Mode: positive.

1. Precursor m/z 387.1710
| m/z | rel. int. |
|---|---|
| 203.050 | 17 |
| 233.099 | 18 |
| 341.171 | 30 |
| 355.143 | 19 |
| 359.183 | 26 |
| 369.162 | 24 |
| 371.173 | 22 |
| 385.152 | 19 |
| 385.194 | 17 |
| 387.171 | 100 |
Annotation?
No confident match or formula. RT = 139 s

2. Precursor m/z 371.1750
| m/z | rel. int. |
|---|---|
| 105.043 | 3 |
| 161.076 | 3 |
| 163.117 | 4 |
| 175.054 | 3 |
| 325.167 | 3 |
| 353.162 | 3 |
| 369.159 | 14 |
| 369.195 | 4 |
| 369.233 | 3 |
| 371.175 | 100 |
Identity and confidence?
Unassigned. RT = 140 s

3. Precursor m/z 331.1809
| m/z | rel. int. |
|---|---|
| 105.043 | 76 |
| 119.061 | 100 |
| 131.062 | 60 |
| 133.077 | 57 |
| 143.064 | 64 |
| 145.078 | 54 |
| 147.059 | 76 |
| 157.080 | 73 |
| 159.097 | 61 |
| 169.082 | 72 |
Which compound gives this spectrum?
No annotation. RT = 140 s

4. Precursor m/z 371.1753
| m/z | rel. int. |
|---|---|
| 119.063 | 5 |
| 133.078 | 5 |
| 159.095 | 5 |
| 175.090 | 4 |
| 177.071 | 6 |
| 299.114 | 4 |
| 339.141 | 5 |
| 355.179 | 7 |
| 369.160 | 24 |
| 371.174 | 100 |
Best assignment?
Formula candidates: C16H27N4O4S+ (44% of fragment height). RT = 141 s

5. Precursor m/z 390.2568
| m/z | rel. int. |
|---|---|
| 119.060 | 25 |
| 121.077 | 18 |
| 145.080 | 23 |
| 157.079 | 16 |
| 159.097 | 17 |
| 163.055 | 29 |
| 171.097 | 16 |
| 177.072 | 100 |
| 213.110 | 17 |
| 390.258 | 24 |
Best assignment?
Fragments with one fitting formula: 163.055 C13H7+, 119.060 C7H7N2+. RT = 143 s

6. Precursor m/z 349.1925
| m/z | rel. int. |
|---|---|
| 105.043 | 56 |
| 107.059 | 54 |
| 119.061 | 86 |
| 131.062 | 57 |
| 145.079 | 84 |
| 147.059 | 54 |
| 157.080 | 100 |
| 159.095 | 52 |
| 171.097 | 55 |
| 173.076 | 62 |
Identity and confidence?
Fragments with one fitting formula: 119.061 C7H7N2+. RT = 143 s

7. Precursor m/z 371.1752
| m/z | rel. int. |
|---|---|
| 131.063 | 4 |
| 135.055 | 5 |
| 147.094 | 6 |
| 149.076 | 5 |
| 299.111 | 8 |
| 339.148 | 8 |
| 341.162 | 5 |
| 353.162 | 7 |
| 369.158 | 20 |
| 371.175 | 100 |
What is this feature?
Precursor loses CH4O to 339.148. RT = 143 s

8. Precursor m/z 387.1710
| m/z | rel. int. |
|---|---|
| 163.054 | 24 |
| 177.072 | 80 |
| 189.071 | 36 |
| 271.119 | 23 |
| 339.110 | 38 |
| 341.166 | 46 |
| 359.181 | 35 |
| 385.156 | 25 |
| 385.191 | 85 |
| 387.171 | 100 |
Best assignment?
Precursor loses CH2O2 to 341.166. RT = 144 s

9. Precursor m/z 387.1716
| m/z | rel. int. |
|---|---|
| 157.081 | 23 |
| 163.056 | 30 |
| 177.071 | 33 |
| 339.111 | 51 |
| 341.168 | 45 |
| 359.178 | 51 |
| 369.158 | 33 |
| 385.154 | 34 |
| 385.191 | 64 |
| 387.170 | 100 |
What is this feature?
Unassigned. RT = 145 s

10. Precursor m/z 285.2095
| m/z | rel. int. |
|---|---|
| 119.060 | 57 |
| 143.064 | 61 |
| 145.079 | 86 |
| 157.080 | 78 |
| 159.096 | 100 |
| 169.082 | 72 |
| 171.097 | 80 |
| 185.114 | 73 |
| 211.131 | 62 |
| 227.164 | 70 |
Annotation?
No annotation. RT = 148 s

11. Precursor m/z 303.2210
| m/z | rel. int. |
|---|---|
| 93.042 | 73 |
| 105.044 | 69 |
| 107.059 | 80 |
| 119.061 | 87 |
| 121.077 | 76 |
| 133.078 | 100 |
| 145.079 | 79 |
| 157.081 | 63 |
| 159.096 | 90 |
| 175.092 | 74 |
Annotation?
No confident match or formula. RT = 148 s

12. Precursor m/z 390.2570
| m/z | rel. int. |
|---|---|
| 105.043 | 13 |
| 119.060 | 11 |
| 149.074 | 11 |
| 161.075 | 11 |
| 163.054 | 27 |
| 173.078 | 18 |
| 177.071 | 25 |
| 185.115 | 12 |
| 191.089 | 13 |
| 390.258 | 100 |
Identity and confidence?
Fragments with one fitting formula: 119.060 C7H7N2+. RT = 148 s

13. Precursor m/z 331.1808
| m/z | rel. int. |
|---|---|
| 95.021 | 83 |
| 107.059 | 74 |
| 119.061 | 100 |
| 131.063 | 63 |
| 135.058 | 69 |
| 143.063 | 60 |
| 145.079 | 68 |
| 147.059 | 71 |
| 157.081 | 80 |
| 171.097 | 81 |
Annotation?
Fragments with one fitting formula: 119.061 C7H7N2+. RT = 151 s

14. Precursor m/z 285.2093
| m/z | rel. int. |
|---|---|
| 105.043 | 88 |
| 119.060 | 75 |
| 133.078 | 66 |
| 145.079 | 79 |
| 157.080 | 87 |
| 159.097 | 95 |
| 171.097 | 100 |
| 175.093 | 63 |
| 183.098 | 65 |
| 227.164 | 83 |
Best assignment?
Fragments with one fitting formula: 119.060 C7H7N2+. RT = 152 s

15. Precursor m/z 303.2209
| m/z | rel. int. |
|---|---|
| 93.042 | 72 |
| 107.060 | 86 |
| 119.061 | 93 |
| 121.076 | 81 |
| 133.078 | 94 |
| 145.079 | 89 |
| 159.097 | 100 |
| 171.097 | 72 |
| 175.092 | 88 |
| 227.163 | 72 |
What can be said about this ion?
Unknown. RT = 152 s

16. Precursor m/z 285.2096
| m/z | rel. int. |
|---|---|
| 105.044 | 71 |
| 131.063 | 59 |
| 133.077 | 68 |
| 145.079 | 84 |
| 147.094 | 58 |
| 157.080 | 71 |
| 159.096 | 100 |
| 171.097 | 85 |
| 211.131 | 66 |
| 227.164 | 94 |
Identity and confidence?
Unassigned. RT = 153 s

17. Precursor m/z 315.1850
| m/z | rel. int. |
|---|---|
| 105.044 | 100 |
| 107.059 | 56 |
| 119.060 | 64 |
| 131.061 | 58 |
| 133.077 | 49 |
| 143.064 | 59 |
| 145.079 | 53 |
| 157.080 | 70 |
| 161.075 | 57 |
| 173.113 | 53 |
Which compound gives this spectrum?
Fragments with one fitting formula: 119.060 C7H7N2+, 105.044 C6H5N2+. RT = 153 s

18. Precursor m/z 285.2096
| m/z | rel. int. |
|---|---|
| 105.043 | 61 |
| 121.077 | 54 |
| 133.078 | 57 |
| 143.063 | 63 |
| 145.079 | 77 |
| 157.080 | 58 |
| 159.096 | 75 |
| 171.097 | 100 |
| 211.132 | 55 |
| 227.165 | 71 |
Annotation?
Unassigned. RT = 154 s

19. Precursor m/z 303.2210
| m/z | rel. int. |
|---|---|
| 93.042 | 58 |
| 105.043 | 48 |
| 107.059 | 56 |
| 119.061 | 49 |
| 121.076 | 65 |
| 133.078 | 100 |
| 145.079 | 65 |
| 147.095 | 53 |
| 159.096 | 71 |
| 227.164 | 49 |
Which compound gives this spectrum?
Unknown. RT = 155 s

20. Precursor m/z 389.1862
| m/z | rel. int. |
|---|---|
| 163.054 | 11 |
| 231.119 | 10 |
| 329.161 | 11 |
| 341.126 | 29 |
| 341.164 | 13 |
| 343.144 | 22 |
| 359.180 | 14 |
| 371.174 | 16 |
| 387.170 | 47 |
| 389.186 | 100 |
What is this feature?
Precursor loses C2H6O to 343.144. RT = 155 s

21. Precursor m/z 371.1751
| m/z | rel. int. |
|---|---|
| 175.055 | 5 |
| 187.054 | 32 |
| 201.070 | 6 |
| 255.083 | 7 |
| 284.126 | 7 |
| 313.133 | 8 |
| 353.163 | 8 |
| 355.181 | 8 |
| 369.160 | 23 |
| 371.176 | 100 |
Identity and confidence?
Formula candidates: C16H27N4O4S+ (61% of fragment height). Precursor loses H2O to 353.163. RT = 156 s

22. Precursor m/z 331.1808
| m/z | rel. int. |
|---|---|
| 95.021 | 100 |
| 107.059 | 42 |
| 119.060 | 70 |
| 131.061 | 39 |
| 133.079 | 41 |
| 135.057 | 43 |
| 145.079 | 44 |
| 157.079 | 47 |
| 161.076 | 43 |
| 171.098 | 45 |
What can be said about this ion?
Fragments with one fitting formula: 119.060 C7H7N2+. RT = 156 s

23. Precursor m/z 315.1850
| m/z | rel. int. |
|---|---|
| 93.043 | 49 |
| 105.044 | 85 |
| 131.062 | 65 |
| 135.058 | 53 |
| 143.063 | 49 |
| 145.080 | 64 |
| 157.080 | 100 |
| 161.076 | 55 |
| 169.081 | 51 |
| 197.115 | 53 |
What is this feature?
Not annotated. RT = 156 s

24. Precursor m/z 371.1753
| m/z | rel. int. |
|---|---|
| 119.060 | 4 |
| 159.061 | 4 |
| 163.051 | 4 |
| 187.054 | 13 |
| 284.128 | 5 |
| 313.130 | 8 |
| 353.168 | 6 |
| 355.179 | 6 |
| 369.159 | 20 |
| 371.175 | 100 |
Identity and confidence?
Fragments with one fitting formula: 119.060 C7H7N2+. RT = 158 s

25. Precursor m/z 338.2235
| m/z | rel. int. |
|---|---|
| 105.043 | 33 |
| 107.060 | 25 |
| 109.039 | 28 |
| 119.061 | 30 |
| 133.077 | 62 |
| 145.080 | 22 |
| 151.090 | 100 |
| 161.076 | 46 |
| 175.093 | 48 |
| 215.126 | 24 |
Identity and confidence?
Fragments with one fitting formula: 119.061 C7H7N2+. RT = 159 s

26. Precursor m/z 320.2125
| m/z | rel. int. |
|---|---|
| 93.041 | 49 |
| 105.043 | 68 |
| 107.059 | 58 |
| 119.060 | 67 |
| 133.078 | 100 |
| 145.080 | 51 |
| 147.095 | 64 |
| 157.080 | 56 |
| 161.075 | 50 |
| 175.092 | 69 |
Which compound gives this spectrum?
Fragments with one fitting formula: 119.060 C7H7N2+. RT = 159 s

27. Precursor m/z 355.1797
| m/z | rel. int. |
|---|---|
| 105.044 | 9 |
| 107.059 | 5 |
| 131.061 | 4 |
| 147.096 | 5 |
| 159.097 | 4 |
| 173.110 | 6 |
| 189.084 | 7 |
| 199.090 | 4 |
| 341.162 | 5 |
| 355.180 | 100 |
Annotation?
Fragments with one fitting formula: 105.044 C6H5N2+. RT = 160 s

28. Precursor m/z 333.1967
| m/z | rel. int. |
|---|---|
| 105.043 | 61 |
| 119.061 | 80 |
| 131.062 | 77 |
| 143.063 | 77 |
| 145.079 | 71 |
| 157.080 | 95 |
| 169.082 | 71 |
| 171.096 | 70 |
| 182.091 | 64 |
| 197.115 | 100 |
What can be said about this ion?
Fragments with one fitting formula: 119.061 C7H7N2+. RT = 161 s

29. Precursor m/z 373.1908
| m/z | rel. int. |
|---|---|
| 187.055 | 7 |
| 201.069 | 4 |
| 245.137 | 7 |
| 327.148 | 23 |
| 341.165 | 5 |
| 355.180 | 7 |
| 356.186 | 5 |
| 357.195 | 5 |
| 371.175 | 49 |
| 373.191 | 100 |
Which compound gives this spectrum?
Formula candidates: C16H29N4O4S+ (70% of fragment height). Precursor loses H2O to 355.180, C2H6O to 327.148. RT = 162 s

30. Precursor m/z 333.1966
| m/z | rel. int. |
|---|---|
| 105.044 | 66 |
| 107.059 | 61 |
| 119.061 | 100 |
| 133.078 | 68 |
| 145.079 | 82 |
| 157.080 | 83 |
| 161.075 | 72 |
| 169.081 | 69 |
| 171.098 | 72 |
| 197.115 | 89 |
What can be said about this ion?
Fragments with one fitting formula: 119.061 C7H7N2+, 105.044 C6H5N2+. RT = 163 s

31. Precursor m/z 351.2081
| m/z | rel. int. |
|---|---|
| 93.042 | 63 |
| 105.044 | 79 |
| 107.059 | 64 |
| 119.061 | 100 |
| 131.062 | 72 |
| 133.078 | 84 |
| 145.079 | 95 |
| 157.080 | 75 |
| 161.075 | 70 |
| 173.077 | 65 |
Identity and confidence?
Fragments with one fitting formula: 119.061 C7H7N2+. RT = 163 s

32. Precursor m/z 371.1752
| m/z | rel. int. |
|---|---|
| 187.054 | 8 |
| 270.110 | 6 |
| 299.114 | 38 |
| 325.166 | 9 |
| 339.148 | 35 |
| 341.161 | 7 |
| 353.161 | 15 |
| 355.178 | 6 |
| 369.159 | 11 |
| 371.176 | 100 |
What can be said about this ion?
Precursor loses CH4O to 339.148. RT = 167 s

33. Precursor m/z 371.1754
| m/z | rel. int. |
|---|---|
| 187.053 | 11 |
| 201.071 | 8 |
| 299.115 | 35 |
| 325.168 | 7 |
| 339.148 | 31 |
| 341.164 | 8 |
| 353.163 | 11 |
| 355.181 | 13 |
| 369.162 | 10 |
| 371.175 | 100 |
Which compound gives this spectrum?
Precursor loses CH2O to 341.164, CH4O to 339.148. RT = 168 s

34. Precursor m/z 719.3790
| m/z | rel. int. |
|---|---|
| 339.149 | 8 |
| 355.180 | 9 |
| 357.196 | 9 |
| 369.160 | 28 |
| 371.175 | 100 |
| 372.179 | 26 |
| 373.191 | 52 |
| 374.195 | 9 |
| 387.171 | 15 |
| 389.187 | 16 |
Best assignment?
Formula candidates: C34H59N2O12S+ (100% of fragment height). RT = 169 s

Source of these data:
Source: Sarcophyton glaucum
Instrument: maXis
Sample: latitude and longitude as deposited: 7.70 N, 134.56 E; material: soft coral tissue, dried; extract: dichloromethane-methanol (1:1); genotype: clade D; method: C18 reverse phase, ESI positive, maXis
Project: Sarcophyton coral samples from Palau
Keywords: coral
Repository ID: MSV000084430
